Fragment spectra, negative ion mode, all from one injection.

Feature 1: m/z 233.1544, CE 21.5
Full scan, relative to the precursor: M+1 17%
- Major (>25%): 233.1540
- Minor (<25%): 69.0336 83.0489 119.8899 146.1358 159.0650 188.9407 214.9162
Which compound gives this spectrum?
Reads as inorganic or metal-containing ion. This scan alone may not settle the call. (p = 0.78). tR 1423 s.

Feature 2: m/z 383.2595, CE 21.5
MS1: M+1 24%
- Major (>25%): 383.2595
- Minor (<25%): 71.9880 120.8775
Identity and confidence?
Ion formula probably C25H35O3-. This scan alone may not settle the call. tR 1420 s.

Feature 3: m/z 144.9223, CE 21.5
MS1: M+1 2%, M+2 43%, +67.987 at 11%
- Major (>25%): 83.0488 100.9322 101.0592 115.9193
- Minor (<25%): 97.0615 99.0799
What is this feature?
Reads as inorganic or metal-containing ion. (p = 0.80). tR 1422 s.

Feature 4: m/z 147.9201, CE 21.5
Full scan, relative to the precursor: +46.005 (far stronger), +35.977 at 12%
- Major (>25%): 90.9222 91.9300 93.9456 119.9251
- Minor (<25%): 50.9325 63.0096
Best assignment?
Reads as inorganic or metal-containing ion. (p = 0.80). tR 1421 s.

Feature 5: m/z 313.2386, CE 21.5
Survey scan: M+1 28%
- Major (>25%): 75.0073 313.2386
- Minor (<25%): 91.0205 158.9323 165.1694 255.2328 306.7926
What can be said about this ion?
C18H33O4-; most likely C18H34O4 as [M-H]-. No structure assigned. tR 1422 s.

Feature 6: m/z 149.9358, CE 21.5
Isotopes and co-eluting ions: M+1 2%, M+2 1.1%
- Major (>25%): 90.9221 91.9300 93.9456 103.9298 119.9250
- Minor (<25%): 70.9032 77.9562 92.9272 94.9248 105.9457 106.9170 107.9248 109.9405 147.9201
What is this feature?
Reads as inorganic or metal-containing ion. (p = 0.80). tR 1421 s.

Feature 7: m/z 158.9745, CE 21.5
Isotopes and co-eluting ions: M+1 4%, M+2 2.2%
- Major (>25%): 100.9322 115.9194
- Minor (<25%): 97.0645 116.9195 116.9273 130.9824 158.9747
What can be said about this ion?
Reads as inorganic or metal-containing ion. (p = 0.80). tR 1421 s.

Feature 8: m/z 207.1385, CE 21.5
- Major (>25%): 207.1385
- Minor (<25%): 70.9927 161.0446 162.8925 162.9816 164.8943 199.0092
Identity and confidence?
Reads as inorganic or metal-containing ion. This scan alone may not settle the call. (p = 0.78) The spectrum may be mixed. tR 1422 s.

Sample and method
Organism: Solanum lycopersicum
Instrument: Thermo Q Exactive Plus Orbitrap
Extract: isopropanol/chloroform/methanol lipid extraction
Strain: Moneymaker
Method: C30 reversed phase, negative mode
Material: roots
Treatment: hypoxia (48 h waterlogging)
Sample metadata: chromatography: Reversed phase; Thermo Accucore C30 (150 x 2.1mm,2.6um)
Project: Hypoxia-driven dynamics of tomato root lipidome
